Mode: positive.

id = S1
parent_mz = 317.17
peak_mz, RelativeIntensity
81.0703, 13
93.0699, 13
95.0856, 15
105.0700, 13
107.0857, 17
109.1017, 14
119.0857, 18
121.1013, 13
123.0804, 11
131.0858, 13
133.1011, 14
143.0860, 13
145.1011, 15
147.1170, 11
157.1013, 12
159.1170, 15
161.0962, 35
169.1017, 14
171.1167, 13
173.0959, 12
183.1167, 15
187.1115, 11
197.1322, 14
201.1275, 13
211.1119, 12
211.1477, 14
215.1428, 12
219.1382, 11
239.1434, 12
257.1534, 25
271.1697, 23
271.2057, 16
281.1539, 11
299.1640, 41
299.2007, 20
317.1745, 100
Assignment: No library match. No formula scored well. Small ions: 171.1167 C13H15+, 169.1017 C13H13+, 159.1170 C12H15+, 157.1013 C12H13+, 147.1170 C11H15+, 145.1011 C11H13+, 143.0860 C11H11+, 133.1011 C10H13+, 131.0858 C10H11+, 123.0804 C8H11O+, 121.1013 C9H13+, 119.0857 C9H11+, 109.1017 C8H13+, 107.0857 C8H11+, 105.0700 C8H9+, 95.0856 C7H11+, 93.0699 C7H9+, 81.0703 C6H9+. RT 8.3 min.

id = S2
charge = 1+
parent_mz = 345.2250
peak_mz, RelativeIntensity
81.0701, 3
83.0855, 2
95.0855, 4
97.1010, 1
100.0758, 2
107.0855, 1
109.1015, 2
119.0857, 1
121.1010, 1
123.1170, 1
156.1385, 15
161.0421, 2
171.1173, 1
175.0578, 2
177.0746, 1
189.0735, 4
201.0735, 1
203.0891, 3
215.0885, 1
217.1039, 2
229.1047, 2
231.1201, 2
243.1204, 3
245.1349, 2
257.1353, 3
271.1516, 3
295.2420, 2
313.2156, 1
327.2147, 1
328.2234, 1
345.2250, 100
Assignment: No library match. No formula scored well. Small ions: 156.1385 C9H18NO+, 123.1170 C9H15+, 121.1010 C9H13+, 109.1015 C8H13+, 100.0758 C5H10NO+, 97.1010 C7H13+, 95.0855 C7H11+, 83.0855 C6H11+, 81.0701 C6H9+. RT 11.0 min.

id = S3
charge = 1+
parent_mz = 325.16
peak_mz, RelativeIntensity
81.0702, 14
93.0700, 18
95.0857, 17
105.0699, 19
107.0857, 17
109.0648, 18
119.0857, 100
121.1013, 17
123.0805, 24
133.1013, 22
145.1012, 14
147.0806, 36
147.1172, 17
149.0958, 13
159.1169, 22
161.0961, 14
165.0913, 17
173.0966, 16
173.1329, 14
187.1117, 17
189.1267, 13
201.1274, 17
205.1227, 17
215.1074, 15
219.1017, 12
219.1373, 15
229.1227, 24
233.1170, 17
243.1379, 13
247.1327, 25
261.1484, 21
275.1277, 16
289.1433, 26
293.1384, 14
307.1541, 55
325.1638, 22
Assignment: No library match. No formula scored well. Small ions: 173.1329 C13H17+, 165.0913 C10H13O2+, 159.1169 C12H15+, 149.0958 C10H13O+, 147.1172 C11H15+, 145.1012 C11H13+, 133.1013 C10H13+, 123.0805 C8H11O+, 121.1013 C9H13+, 119.0857 C9H11+, 109.0648 C7H9O+, 107.0857 C8H11+, 105.0699 C8H9+, 95.0857 C7H11+, 93.0700 C7H9+, 81.0702 C6H9+. RT 7.0 min.

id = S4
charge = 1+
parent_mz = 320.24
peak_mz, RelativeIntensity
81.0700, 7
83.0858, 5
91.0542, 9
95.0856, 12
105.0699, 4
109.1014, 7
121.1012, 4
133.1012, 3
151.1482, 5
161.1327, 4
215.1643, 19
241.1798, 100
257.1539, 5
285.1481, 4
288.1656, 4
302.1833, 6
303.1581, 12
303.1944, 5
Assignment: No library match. No formula scored well. Small ions: 151.1482 C11H19+, 109.1014 C8H13+, 95.0856 C7H11+, 91.0542 C7H7+, 81.0700 C6H9+. RT 8.5 min.

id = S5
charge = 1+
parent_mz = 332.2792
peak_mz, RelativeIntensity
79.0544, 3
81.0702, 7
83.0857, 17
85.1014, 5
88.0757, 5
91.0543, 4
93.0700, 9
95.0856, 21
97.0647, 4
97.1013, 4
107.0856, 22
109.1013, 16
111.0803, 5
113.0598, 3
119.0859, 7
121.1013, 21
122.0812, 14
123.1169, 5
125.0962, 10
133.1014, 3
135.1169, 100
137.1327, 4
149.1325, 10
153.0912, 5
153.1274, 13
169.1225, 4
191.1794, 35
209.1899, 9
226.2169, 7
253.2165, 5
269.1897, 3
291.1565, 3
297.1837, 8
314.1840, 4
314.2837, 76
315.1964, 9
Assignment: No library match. No formula scored well. Small ions: 125.0962 C8H13O+, 123.1169 C9H15+, 122.0812 C4H12NO3+, 121.1013 C9H13+, 119.0859 C9H11+, 111.0803 C7H11O+, 109.1013 C8H13+, 107.0856 C8H11+, 95.0856 C7H11+, 93.0700 C7H9+, 88.0757 C4H10NO+, 83.0857 C6H11+, 81.0702 C6H9+. RT 9.8 min.

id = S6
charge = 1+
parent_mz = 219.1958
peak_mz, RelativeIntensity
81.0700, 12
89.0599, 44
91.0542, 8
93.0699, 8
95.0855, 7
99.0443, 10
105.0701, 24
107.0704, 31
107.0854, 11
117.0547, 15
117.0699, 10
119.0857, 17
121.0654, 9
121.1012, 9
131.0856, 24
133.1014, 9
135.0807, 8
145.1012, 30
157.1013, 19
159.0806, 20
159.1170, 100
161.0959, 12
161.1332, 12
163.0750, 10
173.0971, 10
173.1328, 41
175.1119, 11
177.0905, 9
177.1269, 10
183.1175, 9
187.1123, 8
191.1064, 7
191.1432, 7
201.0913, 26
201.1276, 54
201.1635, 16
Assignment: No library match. No formula scored well. Small ions: 107.0704 C4H11O3+, 89.0599 C4H9O2+. RT 9.5 min.

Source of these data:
Source given for the study: environmental samples
MS platform: Q Exactive
Study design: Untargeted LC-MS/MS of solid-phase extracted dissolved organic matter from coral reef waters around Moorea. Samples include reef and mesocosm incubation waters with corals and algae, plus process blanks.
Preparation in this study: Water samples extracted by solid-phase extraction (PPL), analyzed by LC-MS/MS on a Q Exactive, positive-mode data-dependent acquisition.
Setting: coral reef, Moorea
Extract: solid-phase extraction (PPL)
Material: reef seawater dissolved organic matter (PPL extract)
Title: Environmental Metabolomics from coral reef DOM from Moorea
